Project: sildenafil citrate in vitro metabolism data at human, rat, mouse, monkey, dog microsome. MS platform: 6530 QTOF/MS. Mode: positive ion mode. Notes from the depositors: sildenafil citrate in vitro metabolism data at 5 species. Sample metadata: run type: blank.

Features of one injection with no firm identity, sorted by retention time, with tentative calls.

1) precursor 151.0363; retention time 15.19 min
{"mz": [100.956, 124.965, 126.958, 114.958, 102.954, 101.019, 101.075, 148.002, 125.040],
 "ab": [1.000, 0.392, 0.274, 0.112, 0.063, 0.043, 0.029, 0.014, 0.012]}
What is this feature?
Likely inorganic or metal-containing ion.

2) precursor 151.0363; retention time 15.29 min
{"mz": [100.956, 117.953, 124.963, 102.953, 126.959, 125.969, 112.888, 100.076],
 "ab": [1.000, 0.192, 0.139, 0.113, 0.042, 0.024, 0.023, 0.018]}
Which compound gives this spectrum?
Likely inorganic or metal-containing ion.

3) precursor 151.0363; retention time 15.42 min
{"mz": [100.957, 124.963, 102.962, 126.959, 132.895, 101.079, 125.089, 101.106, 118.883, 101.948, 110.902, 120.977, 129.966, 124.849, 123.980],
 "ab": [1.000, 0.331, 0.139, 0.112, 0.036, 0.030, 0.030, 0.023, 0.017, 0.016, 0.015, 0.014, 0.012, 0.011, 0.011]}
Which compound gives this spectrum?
Likely inorganic or metal-containing ion.

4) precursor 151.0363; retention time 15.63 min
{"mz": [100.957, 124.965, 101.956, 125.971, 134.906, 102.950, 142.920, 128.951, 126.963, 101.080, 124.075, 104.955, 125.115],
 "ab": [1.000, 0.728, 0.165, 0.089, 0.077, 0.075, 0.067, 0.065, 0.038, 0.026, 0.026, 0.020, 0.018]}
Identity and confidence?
Likely inorganic or metal-containing ion.

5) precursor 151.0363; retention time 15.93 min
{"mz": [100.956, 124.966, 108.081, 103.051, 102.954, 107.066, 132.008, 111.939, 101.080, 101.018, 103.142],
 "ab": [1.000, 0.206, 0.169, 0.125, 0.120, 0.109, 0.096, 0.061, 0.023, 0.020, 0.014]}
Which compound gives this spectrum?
Likely inorganic or metal-containing ion.

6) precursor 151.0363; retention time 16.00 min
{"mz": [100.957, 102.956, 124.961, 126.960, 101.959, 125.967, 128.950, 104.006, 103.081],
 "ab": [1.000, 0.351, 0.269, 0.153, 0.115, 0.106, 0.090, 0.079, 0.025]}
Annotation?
Likely inorganic or metal-containing ion.

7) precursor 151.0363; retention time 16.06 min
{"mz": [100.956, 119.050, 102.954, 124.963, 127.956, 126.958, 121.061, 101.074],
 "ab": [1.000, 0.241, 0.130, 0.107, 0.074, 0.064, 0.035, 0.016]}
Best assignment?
Likely inorganic or metal-containing ion.

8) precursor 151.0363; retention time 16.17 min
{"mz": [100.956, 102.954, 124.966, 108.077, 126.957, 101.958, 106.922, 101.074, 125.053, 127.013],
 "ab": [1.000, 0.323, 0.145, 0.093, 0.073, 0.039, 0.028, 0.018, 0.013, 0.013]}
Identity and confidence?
Likely inorganic or metal-containing ion.

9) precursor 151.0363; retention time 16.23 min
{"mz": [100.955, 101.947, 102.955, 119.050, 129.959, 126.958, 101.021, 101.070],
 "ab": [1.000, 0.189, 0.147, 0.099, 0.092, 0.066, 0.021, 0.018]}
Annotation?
Likely inorganic or metal-containing ion. This scan alone may not settle the call.

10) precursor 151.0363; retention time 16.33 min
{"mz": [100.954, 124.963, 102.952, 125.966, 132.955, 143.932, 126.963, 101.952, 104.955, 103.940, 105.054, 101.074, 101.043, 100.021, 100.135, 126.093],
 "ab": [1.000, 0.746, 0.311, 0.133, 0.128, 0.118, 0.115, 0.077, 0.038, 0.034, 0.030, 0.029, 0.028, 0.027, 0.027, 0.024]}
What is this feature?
Likely inorganic or metal-containing ion.

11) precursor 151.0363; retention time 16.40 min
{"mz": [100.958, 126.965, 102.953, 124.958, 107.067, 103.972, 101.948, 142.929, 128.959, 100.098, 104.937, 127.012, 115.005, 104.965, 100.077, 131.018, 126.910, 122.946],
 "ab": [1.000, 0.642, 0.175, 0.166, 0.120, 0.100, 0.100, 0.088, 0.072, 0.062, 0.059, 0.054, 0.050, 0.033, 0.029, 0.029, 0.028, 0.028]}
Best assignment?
Likely inorganic or metal-containing ion. This scan alone may not settle the call.

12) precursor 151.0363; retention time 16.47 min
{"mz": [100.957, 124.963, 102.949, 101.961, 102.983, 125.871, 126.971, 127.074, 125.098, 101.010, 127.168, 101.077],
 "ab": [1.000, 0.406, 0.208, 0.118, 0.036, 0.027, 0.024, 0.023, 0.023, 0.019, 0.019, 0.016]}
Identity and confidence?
Likely inorganic or metal-containing ion.

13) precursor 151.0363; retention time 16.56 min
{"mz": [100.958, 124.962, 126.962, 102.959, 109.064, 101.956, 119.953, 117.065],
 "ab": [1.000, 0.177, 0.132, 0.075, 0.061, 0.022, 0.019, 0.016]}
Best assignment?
Likely inorganic or metal-containing ion.

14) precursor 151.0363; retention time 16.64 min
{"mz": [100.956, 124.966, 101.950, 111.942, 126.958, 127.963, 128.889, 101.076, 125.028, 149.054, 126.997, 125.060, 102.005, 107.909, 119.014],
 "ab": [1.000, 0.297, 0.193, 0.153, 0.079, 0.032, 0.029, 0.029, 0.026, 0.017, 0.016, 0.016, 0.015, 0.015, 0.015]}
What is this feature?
Likely inorganic or metal-containing ion.

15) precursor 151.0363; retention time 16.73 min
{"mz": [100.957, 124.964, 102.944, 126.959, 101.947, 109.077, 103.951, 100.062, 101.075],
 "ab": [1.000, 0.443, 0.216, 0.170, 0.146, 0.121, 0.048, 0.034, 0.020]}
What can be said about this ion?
Likely inorganic or metal-containing ion. This scan alone may not settle the call.

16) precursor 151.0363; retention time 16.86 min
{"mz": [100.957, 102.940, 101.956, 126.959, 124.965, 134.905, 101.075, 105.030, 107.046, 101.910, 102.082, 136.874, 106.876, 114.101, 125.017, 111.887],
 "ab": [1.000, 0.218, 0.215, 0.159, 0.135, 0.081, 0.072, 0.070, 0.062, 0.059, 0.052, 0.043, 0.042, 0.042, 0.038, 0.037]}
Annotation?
Likely inorganic or metal-containing ion.

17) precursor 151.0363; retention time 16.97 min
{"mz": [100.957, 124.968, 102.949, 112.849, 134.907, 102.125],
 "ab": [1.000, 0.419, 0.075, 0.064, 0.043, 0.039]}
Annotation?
Likely inorganic or metal-containing ion.

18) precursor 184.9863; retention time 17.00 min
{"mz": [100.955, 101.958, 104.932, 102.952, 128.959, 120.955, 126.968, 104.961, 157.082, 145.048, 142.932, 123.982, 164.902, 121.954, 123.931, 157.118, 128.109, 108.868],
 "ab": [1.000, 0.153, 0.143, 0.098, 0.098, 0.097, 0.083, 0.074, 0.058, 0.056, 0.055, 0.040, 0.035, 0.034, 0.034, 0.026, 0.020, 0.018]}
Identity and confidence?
Likely inorganic or metal-containing ion.

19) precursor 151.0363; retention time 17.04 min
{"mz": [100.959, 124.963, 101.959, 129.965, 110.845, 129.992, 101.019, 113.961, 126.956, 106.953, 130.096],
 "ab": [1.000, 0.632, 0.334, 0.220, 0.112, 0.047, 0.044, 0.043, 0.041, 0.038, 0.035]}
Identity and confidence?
Likely inorganic or metal-containing ion.

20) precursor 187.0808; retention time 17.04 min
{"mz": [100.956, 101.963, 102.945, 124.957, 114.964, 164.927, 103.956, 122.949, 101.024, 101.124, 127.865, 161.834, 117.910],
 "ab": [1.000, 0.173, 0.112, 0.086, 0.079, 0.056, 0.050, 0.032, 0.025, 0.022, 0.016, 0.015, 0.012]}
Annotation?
Likely inorganic or metal-containing ion.

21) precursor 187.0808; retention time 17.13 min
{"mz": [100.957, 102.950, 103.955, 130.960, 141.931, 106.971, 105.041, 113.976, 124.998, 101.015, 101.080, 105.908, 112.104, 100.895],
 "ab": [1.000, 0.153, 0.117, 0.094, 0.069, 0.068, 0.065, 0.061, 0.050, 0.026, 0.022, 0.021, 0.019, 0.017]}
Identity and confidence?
Likely inorganic or metal-containing ion. This scan alone may not settle the call.

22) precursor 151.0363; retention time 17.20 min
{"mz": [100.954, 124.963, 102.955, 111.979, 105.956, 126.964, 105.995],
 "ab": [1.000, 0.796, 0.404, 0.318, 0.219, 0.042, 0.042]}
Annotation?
Likely inorganic or metal-containing ion.

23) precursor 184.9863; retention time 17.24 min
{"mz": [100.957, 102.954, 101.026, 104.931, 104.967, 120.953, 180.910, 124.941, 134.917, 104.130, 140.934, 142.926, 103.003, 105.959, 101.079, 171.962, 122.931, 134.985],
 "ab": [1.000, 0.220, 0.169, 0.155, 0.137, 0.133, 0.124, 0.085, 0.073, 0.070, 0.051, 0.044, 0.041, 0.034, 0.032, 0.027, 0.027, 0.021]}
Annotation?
Likely inorganic or metal-containing ion.

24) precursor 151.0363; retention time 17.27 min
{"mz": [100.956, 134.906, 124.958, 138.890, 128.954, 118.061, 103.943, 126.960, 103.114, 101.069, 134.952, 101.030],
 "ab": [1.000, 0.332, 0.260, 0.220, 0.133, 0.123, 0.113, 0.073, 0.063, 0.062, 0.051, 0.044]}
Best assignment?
Likely inorganic or metal-containing ion. This scan alone may not settle the call.

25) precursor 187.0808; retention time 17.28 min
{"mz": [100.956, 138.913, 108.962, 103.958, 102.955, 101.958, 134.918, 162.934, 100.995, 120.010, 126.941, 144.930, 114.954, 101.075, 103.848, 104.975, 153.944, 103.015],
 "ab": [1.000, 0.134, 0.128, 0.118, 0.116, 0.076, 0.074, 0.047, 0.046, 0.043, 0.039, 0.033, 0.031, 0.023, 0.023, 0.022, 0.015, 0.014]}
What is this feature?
Likely inorganic or metal-containing ion.
